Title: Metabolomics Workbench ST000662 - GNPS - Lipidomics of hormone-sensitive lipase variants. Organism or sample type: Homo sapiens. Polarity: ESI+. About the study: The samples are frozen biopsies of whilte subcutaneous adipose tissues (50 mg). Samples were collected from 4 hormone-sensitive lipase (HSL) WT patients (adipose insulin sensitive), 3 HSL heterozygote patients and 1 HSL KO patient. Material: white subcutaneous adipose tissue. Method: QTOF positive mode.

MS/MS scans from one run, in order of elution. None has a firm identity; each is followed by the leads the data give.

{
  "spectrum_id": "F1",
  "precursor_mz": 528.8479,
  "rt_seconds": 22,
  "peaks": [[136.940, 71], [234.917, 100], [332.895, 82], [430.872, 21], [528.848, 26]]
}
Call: Likely inorganic or metal-containing ion.

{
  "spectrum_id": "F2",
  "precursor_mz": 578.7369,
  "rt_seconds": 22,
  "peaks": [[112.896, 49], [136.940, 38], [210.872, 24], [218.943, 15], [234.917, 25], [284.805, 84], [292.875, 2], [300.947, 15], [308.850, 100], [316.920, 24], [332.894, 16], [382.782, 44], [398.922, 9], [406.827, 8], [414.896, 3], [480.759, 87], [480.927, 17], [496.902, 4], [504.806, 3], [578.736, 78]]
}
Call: Likely inorganic or metal-containing ion.

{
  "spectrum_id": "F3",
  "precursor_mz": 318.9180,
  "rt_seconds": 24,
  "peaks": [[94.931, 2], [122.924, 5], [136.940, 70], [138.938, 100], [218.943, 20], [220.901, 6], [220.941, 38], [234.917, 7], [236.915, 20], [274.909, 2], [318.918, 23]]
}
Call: Likely inorganic or metal-containing ion.

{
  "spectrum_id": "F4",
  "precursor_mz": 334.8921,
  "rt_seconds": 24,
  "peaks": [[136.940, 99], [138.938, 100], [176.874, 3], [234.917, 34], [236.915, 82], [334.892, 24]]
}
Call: Likely inorganic or metal-containing ion.

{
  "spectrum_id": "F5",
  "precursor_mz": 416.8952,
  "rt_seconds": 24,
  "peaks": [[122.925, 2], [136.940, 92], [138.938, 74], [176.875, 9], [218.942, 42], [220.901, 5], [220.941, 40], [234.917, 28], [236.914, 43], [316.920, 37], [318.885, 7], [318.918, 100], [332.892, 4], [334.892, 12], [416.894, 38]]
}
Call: Likely inorganic or metal-containing ion.

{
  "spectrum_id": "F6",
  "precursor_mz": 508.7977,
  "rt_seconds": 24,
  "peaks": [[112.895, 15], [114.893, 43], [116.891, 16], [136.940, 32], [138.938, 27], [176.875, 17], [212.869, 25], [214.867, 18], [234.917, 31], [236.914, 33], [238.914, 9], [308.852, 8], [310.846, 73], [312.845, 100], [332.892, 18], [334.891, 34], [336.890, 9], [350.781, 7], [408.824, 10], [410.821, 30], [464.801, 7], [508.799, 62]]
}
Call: Likely inorganic or metal-containing ion.

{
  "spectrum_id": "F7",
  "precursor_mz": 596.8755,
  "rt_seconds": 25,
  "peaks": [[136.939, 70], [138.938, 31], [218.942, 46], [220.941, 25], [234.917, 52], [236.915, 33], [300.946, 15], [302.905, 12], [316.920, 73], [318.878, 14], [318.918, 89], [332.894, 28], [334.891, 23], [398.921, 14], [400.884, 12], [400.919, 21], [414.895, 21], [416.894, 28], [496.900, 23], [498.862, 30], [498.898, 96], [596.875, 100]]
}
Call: Likely inorganic or metal-containing ion.

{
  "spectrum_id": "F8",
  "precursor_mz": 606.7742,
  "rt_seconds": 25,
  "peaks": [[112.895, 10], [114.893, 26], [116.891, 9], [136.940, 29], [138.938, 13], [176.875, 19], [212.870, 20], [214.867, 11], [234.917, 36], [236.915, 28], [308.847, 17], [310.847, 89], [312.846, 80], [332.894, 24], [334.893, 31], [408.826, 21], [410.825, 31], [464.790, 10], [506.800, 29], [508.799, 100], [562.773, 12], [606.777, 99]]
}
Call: Likely inorganic or metal-containing ion.

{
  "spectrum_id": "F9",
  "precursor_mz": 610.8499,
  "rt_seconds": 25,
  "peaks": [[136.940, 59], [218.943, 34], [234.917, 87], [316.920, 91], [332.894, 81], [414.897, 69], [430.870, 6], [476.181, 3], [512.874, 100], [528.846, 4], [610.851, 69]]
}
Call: Likely inorganic or metal-containing ion.

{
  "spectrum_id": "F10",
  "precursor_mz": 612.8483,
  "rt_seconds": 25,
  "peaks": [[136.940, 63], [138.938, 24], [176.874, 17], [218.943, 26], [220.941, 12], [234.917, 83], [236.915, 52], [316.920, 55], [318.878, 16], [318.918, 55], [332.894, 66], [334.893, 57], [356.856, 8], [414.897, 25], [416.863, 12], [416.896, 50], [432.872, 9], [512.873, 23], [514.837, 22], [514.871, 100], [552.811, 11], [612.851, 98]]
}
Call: Likely inorganic or metal-containing ion.

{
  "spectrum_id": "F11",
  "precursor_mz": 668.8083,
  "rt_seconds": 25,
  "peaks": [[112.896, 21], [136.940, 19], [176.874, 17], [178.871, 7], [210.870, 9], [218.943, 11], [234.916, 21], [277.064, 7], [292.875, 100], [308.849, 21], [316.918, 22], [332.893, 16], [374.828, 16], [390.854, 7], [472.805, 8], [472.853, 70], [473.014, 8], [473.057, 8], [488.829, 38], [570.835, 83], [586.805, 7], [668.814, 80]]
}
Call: Likely inorganic or metal-containing ion.

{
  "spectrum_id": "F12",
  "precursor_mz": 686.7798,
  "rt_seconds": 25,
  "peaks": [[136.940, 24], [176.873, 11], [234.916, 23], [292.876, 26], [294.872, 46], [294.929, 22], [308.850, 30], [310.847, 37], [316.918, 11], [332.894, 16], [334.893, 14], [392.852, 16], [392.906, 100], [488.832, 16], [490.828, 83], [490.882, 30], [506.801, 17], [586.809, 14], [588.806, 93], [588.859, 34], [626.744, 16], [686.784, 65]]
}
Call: Likely inorganic or metal-containing ion.

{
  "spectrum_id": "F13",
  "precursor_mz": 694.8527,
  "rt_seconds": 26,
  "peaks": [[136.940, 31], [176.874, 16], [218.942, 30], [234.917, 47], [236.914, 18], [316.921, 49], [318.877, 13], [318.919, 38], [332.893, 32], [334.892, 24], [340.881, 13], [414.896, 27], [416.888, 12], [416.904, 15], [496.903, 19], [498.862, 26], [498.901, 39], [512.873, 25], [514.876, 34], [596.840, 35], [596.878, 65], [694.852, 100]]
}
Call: Likely inorganic or metal-containing ion.

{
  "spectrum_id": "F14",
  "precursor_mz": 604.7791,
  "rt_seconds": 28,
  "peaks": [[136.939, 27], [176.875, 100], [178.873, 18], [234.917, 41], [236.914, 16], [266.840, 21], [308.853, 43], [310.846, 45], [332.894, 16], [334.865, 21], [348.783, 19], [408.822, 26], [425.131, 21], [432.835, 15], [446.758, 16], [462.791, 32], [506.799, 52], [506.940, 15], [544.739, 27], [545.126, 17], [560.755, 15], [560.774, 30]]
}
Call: Likely inorganic or metal-containing ion. This scan alone may not settle the call.

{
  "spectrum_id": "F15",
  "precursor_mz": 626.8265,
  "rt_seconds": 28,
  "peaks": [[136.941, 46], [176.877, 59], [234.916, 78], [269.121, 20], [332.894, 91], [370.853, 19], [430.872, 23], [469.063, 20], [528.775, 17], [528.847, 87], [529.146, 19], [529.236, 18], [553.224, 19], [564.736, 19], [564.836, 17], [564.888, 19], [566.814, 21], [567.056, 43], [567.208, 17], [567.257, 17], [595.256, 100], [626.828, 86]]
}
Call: Likely inorganic or metal-containing ion. This scan alone may not settle the call.

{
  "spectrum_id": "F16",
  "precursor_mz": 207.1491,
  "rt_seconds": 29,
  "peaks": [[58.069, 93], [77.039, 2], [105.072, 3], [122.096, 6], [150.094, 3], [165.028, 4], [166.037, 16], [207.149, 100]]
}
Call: Tentative composition C12H19N2O+. This spectrum alone may not be enough to confirm it. Some main peaks are unassigned, so the spectrum may be mixed.

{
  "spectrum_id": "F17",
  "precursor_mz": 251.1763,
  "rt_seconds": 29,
  "peaks": [[58.070, 3], [59.054, 3], [86.098, 31, "C5H12N+"], [91.055, 2, "C7H7+"], [92.055, 2], [99.049, 2], [109.069, 2], [120.079, 7], [121.025, 2], [123.086, 2], [130.087, 4, "C6H12NO2+"], [145.103, 3], [149.024, 11], [150.099, 2], [164.113, 3], [191.107, 5, "C12H15O2+ (C2H8N2 lost)"], [209.182, 2], [233.117, 2], [233.165, 18, "C14H21N2O+ (H2O lost)"], [234.164, 3], [234.186, 2], [251.175, 100, "C14H23N2O2+ (precursor)"]]
}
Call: C14H23N2O2+; most likely C14H22N2O2 as [M+H]+. No structure assigned.

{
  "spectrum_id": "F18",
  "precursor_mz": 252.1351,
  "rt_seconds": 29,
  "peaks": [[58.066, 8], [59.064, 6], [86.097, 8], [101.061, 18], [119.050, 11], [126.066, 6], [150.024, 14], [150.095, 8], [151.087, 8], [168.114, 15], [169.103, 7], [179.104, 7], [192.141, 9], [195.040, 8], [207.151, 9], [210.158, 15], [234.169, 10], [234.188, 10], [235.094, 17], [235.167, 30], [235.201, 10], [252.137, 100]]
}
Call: By mass alone: 126.066 C5H8N3O+, 101.061 C5H9O2+, 86.097 C5H12N+, 58.066 C3H8N+.

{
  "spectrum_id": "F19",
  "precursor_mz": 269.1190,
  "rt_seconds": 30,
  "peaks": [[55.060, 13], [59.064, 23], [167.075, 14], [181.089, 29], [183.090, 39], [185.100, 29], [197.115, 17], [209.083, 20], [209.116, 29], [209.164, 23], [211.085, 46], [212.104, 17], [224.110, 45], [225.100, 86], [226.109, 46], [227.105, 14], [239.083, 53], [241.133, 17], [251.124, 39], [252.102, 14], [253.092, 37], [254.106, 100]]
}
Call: Not annotated.

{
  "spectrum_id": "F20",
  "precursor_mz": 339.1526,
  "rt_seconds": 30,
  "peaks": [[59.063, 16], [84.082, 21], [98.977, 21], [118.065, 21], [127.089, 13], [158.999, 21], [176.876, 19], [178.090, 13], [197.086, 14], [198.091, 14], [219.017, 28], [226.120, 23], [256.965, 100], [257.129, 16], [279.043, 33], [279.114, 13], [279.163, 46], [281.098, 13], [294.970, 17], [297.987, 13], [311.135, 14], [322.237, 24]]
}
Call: By mass alone: 118.065 C8H8N+, 84.082 C5H10N+.

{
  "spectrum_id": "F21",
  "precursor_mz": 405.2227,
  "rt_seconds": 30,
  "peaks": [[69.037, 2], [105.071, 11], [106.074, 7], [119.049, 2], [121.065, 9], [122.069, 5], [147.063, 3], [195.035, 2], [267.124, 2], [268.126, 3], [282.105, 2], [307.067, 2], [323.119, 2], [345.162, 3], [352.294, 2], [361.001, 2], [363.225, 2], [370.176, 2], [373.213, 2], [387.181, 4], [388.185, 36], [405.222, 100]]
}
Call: By mass alone: 105.071 C8H9+. Candidate ion formulas, none certain: C18H33N2O8+ (59% of fragment height).

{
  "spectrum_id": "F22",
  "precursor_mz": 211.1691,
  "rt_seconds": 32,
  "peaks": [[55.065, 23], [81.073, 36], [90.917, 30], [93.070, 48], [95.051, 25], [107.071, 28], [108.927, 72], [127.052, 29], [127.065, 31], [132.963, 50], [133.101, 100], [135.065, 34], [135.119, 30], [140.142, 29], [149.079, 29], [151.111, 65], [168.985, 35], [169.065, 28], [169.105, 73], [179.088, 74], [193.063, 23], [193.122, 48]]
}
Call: By mass alone: 93.070 C7H9+.
